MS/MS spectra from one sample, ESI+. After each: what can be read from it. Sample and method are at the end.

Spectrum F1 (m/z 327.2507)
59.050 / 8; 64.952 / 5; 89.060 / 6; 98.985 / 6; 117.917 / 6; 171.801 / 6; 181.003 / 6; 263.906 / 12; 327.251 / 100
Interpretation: Composition C17H36NaO4+; not identified further. Another ion of the same compound would help confirm this. Elutes at 12.4 min.

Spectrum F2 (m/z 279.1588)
57.070 / 20 "C4H9+"; 149.024 / 100 "C8H5O3+"; 150.027 / 4; 219.058 / 3
Interpretation: [M+H]+ of C16H22O4; a weak lead is Dibutyl phthalate, CCCCOC(=O)c1ccccc1C(=O)OCCCC or something close to it. Likely class: Benzene and substituted derivatives. Elutes at 12.7 min.
Structure candidates for C16H22O4 [M+H]+, most likely first: Dibutyl phthalate, CCCCOC(=O)c1ccccc1C(=O)OCCCC 0.55; Diisobutyl phthalate, CC(C)COC(=O)c1ccccc1C(=O)OCC(C)C 0.11; none of these 0.34

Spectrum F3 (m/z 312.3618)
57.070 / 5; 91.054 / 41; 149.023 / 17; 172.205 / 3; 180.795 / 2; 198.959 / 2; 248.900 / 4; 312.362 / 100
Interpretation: Unknown. Elutes at 12.7 min.

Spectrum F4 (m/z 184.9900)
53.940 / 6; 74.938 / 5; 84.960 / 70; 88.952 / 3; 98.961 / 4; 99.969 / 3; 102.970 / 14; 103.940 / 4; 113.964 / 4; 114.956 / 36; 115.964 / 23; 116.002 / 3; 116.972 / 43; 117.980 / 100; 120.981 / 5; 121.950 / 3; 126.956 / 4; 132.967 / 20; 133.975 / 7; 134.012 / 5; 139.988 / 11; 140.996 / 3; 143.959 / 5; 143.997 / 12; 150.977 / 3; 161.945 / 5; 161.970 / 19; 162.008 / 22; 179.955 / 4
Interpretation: Likely inorganic or metal-containing ion. Elutes at 12.5 min.

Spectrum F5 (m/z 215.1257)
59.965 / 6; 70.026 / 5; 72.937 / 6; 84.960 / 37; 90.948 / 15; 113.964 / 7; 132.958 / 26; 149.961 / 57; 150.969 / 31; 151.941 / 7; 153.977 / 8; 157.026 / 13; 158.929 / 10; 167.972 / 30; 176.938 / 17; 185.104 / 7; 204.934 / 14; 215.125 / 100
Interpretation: Likely inorganic or metal-containing ion. Elutes at 12.8 min.

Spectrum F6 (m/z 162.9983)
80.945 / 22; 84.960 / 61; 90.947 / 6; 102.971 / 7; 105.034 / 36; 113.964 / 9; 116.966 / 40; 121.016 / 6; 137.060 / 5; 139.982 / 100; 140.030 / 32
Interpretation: Likely inorganic or metal-containing ion. Elutes at 12.5 min.

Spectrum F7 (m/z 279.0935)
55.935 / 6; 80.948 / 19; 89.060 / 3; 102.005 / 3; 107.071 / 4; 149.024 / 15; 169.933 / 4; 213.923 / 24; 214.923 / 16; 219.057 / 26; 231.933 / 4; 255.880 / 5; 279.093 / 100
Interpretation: Tentative composition C18H16OP+. This scan alone may not settle the call. Much of the strong signal is not assigned to this ion. Elutes at 12.5 min.

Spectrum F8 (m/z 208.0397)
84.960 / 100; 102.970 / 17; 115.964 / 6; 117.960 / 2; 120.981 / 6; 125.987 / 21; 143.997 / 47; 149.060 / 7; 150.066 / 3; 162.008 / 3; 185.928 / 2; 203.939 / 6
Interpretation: Probably not a sample metabolite as such: calcium adduct ion, CaC7H10N3O2+. Elutes at 12.6 min.

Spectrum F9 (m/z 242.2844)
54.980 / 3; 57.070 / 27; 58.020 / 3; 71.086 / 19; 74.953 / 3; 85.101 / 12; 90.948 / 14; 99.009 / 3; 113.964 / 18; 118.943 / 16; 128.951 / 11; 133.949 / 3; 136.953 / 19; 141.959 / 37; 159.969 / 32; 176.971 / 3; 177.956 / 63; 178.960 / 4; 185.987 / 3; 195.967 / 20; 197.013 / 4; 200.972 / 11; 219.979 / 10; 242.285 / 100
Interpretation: Composition C16H36N+; not identified further. Much of the strong signal is not assigned to this ion. Elutes at 12.5 min.

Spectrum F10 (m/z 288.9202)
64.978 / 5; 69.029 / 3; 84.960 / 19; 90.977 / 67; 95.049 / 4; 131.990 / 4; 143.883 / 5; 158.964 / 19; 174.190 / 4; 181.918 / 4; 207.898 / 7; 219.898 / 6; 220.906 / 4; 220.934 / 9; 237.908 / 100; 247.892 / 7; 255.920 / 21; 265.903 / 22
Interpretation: Likely inorganic or metal-containing ion. Elutes at 12.8 min.

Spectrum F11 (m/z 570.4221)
89.060 / 10 "C4H9O2+"; 133.086 / 5 "C6H13O3+"; 227.201 / 100 "C14H27O2+"; 228.204 / 10
Interpretation: [M+NH4]+ of C28H56O10; probably CCCCCCCCCCCC(=O)OCCOCCOCCOCCOCCOCCOCCOCCO or a near isomer. Likely class: Fatty Acyls. Elutes at 12.5 min.
Structure candidates for C28H56O10 [M+NH4]+, most likely first: CCCCCCCCCCCC(=O)OCCOCCOCCOCCOCCOCCOCCOCCO 0.76; none of these 0.24

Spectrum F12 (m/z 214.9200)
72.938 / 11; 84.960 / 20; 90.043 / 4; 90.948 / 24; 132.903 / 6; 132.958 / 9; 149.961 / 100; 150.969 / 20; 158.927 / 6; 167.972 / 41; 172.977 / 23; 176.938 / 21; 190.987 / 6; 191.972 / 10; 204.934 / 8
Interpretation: Likely inorganic or metal-containing ion. Elutes at 12.5 min.

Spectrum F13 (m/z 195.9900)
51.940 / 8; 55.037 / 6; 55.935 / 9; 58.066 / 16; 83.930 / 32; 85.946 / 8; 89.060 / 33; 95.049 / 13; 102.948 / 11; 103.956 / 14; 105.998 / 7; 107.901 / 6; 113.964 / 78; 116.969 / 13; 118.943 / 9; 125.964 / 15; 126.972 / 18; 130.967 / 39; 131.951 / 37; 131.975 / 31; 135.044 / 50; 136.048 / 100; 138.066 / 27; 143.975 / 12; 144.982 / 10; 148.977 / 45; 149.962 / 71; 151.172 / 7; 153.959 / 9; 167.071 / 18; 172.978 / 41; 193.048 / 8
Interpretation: Likely inorganic or metal-containing ion. Elutes at 12.6 min.

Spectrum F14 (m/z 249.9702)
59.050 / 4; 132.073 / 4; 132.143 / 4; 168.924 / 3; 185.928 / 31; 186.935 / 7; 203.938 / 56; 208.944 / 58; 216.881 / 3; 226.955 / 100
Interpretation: Likely inorganic or metal-containing ion. Elutes at 12.8 min.

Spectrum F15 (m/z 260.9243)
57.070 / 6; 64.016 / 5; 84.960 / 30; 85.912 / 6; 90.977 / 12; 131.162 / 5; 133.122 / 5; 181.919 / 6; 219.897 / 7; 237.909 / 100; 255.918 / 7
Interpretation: Likely inorganic or metal-containing ion. Elutes at 12.7 min.

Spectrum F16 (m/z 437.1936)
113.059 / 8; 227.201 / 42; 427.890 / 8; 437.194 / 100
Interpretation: Tentative composition C24H30NaO6+. Elutes at 12.6 min.

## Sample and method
MS platform: Q-Exactive plus
Study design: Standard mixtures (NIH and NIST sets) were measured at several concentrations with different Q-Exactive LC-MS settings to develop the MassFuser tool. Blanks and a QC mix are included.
Run type: blank
Title: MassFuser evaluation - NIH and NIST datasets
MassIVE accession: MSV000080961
